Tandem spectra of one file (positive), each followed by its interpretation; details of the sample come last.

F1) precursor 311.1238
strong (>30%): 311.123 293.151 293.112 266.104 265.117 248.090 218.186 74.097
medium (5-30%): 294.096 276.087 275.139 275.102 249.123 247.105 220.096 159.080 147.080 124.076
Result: Losses from the precursor: H2O + NH3 to 276.087, CH3NO to 266.104. By mass alone: 124.076 C7H10NO+, 74.097 C4H12N+. Elutes at 1.9 min.

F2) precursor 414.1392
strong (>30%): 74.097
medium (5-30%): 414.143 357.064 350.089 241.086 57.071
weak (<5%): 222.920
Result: Candidate ion formulas, none certain: C18H24NO10+ (score 0.25, explains 55%). By mass alone: 74.097 C4H12N+. Elutes at 1.9 min.

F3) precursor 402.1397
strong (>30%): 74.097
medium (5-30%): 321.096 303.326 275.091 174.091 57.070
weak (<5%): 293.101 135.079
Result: Tentative composition C17H24NO10+. This ion alone may not settle the call. (p = 0.85). Elutes at 1.9 min.
Annotated peaks: 57.070 C4H9+; 74.097 C4H12N+; 174.091 C11H12NO+

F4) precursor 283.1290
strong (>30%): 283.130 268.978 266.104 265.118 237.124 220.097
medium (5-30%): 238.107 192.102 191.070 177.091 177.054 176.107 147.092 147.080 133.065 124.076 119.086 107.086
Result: Tentative composition C13H19N2O5+. (p = 0.55). Elutes at 1.9 min.
Annotated peaks: 107.086 C8H11+; 119.086 C9H11+; 124.076 C7H10NO+; 133.065 C9H9O+; 147.080 C10H11O+; 147.092 C9H11N2+; 176.107 C11H14NO+; 177.054 C10H9O3+; 177.091 C11H13O2+; 192.102 C11H14NO2+ (C2H5NO3 lost); 220.097 C12H14NO3+ (CH5NO2 lost); 237.124 C12H17N2O3+ (CH2O2 lost); 238.107 C12H16NO4+ (CH3NO lost); 265.118 C13H17N2O4+ (H2O lost); 283.130 precursor

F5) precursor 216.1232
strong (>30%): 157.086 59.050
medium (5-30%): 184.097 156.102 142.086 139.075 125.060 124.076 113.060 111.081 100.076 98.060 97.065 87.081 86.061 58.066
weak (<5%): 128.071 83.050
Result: Likely formula C10H17NO4 ([M+H]+, ion C10H18NO4+). (p = 0.85). Elutes at 1.9 min.
Annotated peaks: 58.066 C3H8N+; 59.050 C3H7O+; 83.050 C5H7O+; 86.061 C4H8NO+; 87.081 C5H11O+; 97.065 C6H9O+; 98.060 C5H8NO+; 100.076 C5H10NO+; 111.081 C7H11O+; 113.060 C6H9O2+; 124.076 C7H10NO+ (C3H8O3 lost); 125.060 C7H9O2+ (C3H9NO2 lost); 128.071 C6H10NO2+ (C4H8O2 lost); 139.075 C8H11O2+ (C2H7NO2 lost); 142.086 C7H12NO2+ (C3H6O2 lost); 156.102 C8H14NO2+ (C2H4O2 lost); 157.086 C8H13O3+ (C2H5NO lost); 184.097 C9H14NO3+ (CH4O lost)

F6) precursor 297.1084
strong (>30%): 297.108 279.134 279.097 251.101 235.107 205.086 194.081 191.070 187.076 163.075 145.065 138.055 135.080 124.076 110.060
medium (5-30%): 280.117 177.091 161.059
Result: Tentative composition C13H17N2O6+. (p = 0.82). Elutes at 2.0 min.
Annotated peaks: 110.060 C6H8NO+; 124.076 C7H10NO+; 135.080 C9H11O+; 138.055 C7H8NO2+; 145.065 C10H9O+; 161.059 C10H9O2+; 163.075 C10H11O2+; 177.091 C11H13O2+; 187.076 C12H11O2+; 191.070 C11H11O3+; 194.081 C10H12NO3+; 205.086 C12H13O3+ (CH4N2O3 lost); 297.108 precursor

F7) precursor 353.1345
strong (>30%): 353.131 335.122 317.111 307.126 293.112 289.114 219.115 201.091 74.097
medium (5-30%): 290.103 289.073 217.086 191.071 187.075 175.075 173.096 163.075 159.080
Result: Tentative composition C16H21N2O7+. A better scan would help confirm this. Elutes at 2.0 min.

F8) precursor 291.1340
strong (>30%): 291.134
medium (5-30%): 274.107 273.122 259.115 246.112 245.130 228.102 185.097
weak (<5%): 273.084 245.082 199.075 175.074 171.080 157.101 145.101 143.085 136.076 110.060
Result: Composition C15H19N2O4+; not identified further. (p = 0.99). Elutes at 2.0 min.
Annotated peaks: 110.060 C6H8NO+; 136.076 C8H10NO+; 143.085 C11H11+; 145.101 C11H13+; 157.101 C12H13+; 171.080 C12H11O+; 185.097 C13H13O+; 199.075 C13H11O2+ (C2H8N2O2 lost); 228.102 C14H14NO2+ (CH5NO2 lost); 245.082 C14H13O4+ (CH6N2 lost); 245.130 C14H17N2O2+ (CH2O2 lost); 291.134 precursor

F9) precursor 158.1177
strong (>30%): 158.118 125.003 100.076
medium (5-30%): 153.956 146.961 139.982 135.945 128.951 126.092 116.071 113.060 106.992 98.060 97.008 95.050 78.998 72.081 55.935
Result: Likely formula C8H15NO2 ([M+H]+, ion C8H16NO2+). Elutes at 2.0 min.

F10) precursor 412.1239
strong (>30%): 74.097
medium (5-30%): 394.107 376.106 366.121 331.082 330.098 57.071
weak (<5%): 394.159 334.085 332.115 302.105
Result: Tentative composition C22H23ClN3OS+. This ion alone may not settle the call. (p = 0.63). Elutes at 2.0 min.
Annotated peaks: 57.071 C4H9+; 74.097 C4H12N+

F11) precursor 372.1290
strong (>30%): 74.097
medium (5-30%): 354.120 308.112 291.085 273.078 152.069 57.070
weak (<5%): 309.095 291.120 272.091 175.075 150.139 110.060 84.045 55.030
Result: Likely formula C16H21NO9 ([M+H]+, ion C16H22NO9+). A better scan would help confirm this. (p = 0.78). Elutes at 2.0 min.
Annotated peaks: 57.070 C4H9+; 74.097 C4H12N+; 84.045 C4H6NO+; 110.060 C6H8NO+; 175.075 C11H11O2+; 273.078 C15H13O5+ (CH9NO4 lost); 354.120 C16H20NO8+ (H2O lost)

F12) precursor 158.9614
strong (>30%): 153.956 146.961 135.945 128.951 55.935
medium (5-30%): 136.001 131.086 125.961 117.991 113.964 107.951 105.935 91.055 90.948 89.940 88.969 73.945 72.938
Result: Likely inorganic or metal-containing ion. (p = 0.80). Elutes at 2.0 min.

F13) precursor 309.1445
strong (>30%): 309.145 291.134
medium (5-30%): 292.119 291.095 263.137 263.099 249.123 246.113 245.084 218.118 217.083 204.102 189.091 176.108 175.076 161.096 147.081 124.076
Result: Likely formula C15H20N2O5 ([M+H]+, ion C15H21N2O5+). (p = 0.72). Elutes at 2.0 min.
Annotated peaks: 124.076 C7H10NO+; 147.081 C10H11O+; 161.096 C11H13O+; 175.076 C11H11O2+; 176.108 C11H14NO+; 189.091 C12H13O2+; 204.102 C12H14NO2+; 217.083 C8H13N2O5+ (C7H8 lost); 218.118 C13H16NO2+ (C2H5NO3 lost); 246.113 C14H16NO3+ (CH5NO2 lost); 292.119 C15H18NO5+ (NH3 lost); 309.145 precursor

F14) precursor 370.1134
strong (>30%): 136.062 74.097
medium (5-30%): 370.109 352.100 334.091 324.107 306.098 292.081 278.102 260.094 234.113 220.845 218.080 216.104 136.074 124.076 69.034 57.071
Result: Tentative composition C16H20NO9+. A better scan would help confirm this. (p = 0.86). Elutes at 2.1 min.
Annotated peaks: 57.071 C4H9+; 69.034 C4H5O+; 74.097 C4H12N+; 124.076 C7H10NO+; 234.113 C13H16NO3+; 306.098 C15H16NO6+ (CH2O2 + H2O lost)

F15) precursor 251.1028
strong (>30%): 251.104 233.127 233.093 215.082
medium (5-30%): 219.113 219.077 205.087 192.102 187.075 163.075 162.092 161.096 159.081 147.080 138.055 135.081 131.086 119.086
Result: Likely formula C12H14N2O4 ([M+H]+, ion C12H15N2O4+). (p = 0.86). Elutes at 2.1 min.
Annotated peaks: 119.086 C9H11+; 131.086 C10H11+; 135.081 C9H11O+; 138.055 C7H8NO2+; 147.080 C10H11O+; 159.081 C11H11O+ (CH4N2O3 lost); 161.096 C11H13O+ (CH2N2O3 lost); 162.092 C10H12NO+ (C2H3NO3 lost); 163.075 C10H11O2+ (C2H4N2O2 lost); 192.102 C11H14NO2+ (CHNO2 lost); 215.082 C12H11N2O2+ (2 H2O lost); 219.077 C11H11N2O3+ (CH4O lost); 233.093 C12H13N2O3+ (H2O lost); 251.104 precursor

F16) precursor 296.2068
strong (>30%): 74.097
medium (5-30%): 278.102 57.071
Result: Candidate ion formulas, none certain: C13H30NO6+ (score 0.26, explains 35%). By mass alone: 74.097 C4H12N+. Elutes at 2.1 min.

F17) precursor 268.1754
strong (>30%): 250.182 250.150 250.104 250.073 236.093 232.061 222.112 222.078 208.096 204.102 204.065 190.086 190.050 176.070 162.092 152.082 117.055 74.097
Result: Tentative composition C11H26NO6+. The call may need more than this one scan. Elutes at 2.1 min.

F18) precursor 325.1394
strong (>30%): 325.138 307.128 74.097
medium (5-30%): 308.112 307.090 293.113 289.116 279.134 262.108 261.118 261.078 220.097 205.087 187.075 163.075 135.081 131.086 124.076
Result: Losses from the precursor: CH2O2 to 279.134. By mass alone: 135.081 C9H11O+, 131.086 C10H11+, 124.076 C7H10NO+. Elutes at 2.1 min.

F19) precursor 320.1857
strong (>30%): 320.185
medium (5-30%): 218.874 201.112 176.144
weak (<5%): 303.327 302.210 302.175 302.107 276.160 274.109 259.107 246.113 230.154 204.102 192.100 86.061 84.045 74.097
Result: Likely formula C18H25NO4 ([M+H]+, ion C18H26NO4+). (p = 0.80). Elutes at 2.2 min.
Annotated peaks: 74.097 C4H12N+; 84.045 C4H6NO+; 86.061 C4H8NO+; 176.144 C12H18N+; 204.102 C12H14NO2+; 230.154 C15H20NO+ (C3H6O3 lost); 246.113 C14H16NO3+ (C4H10O lost); 276.160 C16H22NO3+ (C2H4O lost); 302.175 C18H24NO3+ (H2O lost); 320.185 precursor

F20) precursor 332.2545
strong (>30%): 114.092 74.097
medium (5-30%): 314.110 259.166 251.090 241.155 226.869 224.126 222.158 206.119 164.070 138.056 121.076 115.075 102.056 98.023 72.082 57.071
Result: Tentative composition C16H34N3O4+. (p = 0.57). Elutes at 2.2 min.
Annotated peaks: 57.071 C4H9+; 72.082 C4H10N+; 74.097 C4H12N+; 98.023 C4H4NO2+; 102.056 C4H8NO2+; 114.092 C6H12NO+; 115.075 C6H11O2+; 121.076 C7H9N2+; 138.056 C7H8NO2+; 259.166 C12H23N2O4+ (C4H11N lost)

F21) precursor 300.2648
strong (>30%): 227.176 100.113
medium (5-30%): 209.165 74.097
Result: Candidate ion formulas, none certain: C16H34N3O2+ (score 0.80, explains 72%). Top candidate: [M+H]+ of C16H33N3O2. Assuming C16H34N3O2+: peaks explained: 227.176 C12H23N2O2+, 100.113 C6H14N+, 74.097 C4H12N+. Elutes at 2.2 min.

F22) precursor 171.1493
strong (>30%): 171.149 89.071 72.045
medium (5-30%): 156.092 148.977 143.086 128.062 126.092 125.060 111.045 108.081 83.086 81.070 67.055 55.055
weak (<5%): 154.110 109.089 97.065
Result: Likely formula C9H18N2O ([M+H]+, ion C9H19N2O+). (p = 0.90). Elutes at 2.2 min.
Annotated peaks: 55.055 C4H7+; 67.055 C5H7+; 72.045 C3H6NO+ (C6H13N lost); 81.070 C6H9+ (C3H10N2O lost); 83.086 C6H11+ (C3H8N2O lost); 89.071 C3H9N2O+ (C6H10 lost); 97.065 C6H9O+ (C3H10N2 lost); 108.081 C7H10N+ (C2H9NO lost); 126.092 C7H12NO+ (C2H7N lost); 171.149 precursor
Ranked candidates for C9H18N2O [M+H]+: 3-Cyclohexyl-1,1-dimethylurea, CN(C)C(=O)NC1CCCCC1 0.29; other 0.71

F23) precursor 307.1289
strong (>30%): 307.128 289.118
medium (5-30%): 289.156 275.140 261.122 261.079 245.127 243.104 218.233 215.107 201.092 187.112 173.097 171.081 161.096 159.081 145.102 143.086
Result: Tentative composition C15H19N2O5+. A better scan would help confirm this. (p = 0.80). Elutes at 2.2 min.
Annotated peaks: 143.086 C11H11+; 145.102 C11H13+; 159.081 C11H11O+; 161.096 C11H13O+; 171.081 C12H11O+; 173.097 C12H13O+; 187.112 C13H15O+; 201.092 C13H13O2+; 215.107 C14H15O2+ (CH4N2O3 lost); 307.128 precursor
Ranked candidates for C15H18N2O5 [M+H]+: COc1ccc(CCN2C(=O)NC(CCC(=O)O)C2=O)cc1 0.11; other 0.89

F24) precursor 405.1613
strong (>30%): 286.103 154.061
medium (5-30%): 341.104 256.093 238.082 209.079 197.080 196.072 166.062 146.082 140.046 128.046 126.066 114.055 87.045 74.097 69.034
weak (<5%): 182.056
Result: Candidate ion formulas, none certain: C15H25N4O9+ (score 0.16, explains 84%). By mass alone: 154.061 C6H8N3O2+, 146.082 C6H12NO3+, 140.046 C5H6N3O2+, 126.066 C5H8N3O+, 114.055 C5H8NO2+, 87.045 C4H7O2+, 74.097 C4H12N+, 69.034 C4H5O+. Elutes at 2.3 min.

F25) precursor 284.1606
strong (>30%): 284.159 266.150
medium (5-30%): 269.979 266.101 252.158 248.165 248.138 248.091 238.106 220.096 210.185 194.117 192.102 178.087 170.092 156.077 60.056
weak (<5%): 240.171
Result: Losses from the precursor: H2O to 266.150, CO2 to 240.171. Elutes at 2.3 min.

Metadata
Source given for the study: environmental samples
MS platform: Q Exactive HF
Preparation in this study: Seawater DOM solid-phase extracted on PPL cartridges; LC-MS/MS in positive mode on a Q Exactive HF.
Material: seawater dissolved organic matter
Extract: PPL solid-phase extraction
Setting: incubation experiment E3
Method: LC-MS/MS positive mode, Q Exactive HF
Project: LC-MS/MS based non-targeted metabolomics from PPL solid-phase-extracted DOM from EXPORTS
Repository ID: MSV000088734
